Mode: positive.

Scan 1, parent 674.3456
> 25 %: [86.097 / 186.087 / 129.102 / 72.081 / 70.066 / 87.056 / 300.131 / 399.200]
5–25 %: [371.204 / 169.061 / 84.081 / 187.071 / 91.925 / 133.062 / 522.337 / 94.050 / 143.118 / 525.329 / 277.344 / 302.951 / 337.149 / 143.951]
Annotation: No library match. No confident formula. Low-mass fragments fit 169.061 C7H9N2O3+, 143.118 C7H15N2O+, 87.056 C3H7N2O+, 86.097 C5H12N+, 84.081 C5H10N+, 72.081 C4H10N+, 70.066 C4H8N+. It comes off at 2.0 min.

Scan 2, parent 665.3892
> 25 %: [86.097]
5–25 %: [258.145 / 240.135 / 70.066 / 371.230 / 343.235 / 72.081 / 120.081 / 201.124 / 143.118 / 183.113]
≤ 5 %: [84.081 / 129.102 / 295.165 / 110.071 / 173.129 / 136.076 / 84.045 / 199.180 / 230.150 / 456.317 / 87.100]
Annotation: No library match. No confident formula. Low-mass fragments fit 143.118 C7H15N2O+, 120.081 C8H10N+, 86.097 C5H12N+, 72.081 C4H10N+, 70.066 C4H8N+. It comes off at 3.2 min.

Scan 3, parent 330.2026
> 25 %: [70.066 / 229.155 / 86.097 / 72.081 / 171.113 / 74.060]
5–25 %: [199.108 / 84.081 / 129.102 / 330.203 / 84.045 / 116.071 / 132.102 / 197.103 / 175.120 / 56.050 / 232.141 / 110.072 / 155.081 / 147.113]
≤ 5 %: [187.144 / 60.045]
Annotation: Likely formula C15H27N3O5 ([M+H]+, ion C15H28N3O5+). Class: Carboxylic acids and derivatives. (p = 0.96). It comes off at 1.9 min.
Assigned peaks: m/z 56.050 C3H6N+; m/z 60.045 C2H6NO+; m/z 70.066 C4H8N+; m/z 72.081 C4H10N+; m/z 74.060 C3H8NO+; m/z 84.045 C4H6NO+; m/z 84.081 C5H10N+; m/z 86.097 C5H12N+; m/z 110.072 C5H8N3+; m/z 116.071 C5H10NO2+; m/z 132.102 C6H14NO2+; m/z 147.113 C6H15N2O2+; m/z 155.081 C7H11N2O2+; m/z 171.113 C8H15N2O2+; m/z 187.144 C9H19N2O2+; m/z 199.108 C9H15N2O3+; m/z 229.155 C11H21N2O3+; m/z 330.203 precursor
Ranked candidates for C15H27N3O5 [M+H]+: 0.18 Thr-Ile-Pro, CCC(C)C(NC(=O)C(N)C(C)O)C(=O)N1CCCC1C(=O)O; 0.04 Thr-Pro-Ile, CCC(C)C(NC(=O)C1CCCN1C(=O)C(N)C(C)O)C(=O)O; 0.78 something else

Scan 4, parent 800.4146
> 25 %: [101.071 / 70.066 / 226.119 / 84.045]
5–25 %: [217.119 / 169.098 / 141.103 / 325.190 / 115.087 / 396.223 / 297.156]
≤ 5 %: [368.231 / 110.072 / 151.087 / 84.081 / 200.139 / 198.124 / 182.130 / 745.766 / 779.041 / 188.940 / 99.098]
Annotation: Tentative composition C34H58N9O13+. (p = 0.59). It comes off at 2.1 min.
Assigned peaks: m/z 70.066 C4H8N+; m/z 84.045 C4H6NO+; m/z 101.071 C4H9N2O+; m/z 110.072 C5H8N3+; m/z 115.087 C5H11N2O+; m/z 141.103 C7H13N2O+; m/z 151.087 C8H11N2O+; m/z 169.098 C8H13N2O2+; m/z 217.119 C9H17N2O4+; m/z 226.119 C10H16N3O3+; m/z 368.231 C18H26N9+; m/z 396.223 C17H34NO9+

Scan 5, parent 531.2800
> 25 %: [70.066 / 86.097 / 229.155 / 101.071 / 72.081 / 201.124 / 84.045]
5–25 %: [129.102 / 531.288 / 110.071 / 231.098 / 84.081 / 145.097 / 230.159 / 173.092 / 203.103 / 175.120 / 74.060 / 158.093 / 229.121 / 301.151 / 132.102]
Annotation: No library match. No confident formula. Low-mass fragments fit 173.092 C7H13N2O3+, 158.093 C6H12N3O2+, 145.097 C6H13N2O2+, 132.102 C6H14NO2+, 110.071 C5H8N3+, 101.071 C4H9N2O+, 86.097 C5H12N+, 84.081 C5H10N+, 84.045 C4H6NO+, 74.060 C3H8NO+, 72.081 C4H10N+, 70.066 C4H8N+. It comes off at 2.3 min.

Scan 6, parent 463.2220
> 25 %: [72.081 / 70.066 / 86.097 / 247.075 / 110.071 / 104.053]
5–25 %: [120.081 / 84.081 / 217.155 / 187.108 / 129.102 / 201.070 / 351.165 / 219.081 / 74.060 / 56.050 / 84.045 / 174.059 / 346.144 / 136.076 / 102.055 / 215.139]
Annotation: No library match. Ranked ion formulas (unconfirmed): C19H35N4O7S+ (score 0.40, explains 96%). Low-mass fragments fit 136.076 C8H10NO+, 120.081 C8H10N+, 110.071 C5H8N3+, 102.055 C4H8NO2+, 86.097 C5H12N+, 84.081 C5H10N+, 84.045 C4H6NO+, 74.060 C3H8NO+, 72.081 C4H10N+, 70.066 C4H8N+, 56.050 C3H6N+. It comes off at 2.5 min.

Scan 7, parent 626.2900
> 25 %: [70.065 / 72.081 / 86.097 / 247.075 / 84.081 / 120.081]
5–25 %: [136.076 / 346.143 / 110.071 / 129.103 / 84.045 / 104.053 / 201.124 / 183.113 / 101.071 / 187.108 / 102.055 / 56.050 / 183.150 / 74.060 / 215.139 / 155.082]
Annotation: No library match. Ranked ion formulas (unconfirmed): C33H44N3O7S+ (score 0.09, explains 100%). Low-mass fragments fit 155.082 C7H11N2O2+, 136.076 C8H10NO+, 120.081 C8H10N+, 110.071 C5H8N3+, 102.055 C4H8NO2+, 101.071 C4H9N2O+, 86.097 C5H12N+, 84.081 C5H10N+, 84.045 C4H6NO+, 74.060 C3H8NO+, 72.081 C4H10N+, 70.065 C4H8N+, 56.050 C3H6N+. It comes off at 2.9 min.

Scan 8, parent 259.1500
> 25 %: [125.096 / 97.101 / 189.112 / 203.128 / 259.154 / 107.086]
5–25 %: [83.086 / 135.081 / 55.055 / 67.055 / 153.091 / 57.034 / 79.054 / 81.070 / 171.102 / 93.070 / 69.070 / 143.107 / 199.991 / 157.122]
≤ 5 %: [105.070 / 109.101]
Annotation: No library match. No confident formula. Low-mass fragments fit 107.086 C8H11+, 97.101 C7H13+, 93.070 C7H9+, 83.086 C6H11+, 81.070 C6H9+, 79.054 C6H7+, 69.070 C5H9+, 67.055 C5H7+, 57.034 C3H5O+, 55.055 C4H7+. It comes off at 3.8 min.

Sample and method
Organism: Mus musculus
Acquired on: Q Exactive
Study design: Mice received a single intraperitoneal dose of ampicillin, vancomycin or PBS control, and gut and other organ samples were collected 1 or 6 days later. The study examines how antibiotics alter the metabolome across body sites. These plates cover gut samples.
Extract: methanol-water (1:1)
Method: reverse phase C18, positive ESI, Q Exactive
Material: ileum
Dataset: ABX 3D Mouse Plates 1-16
Keywords: 3DMouse
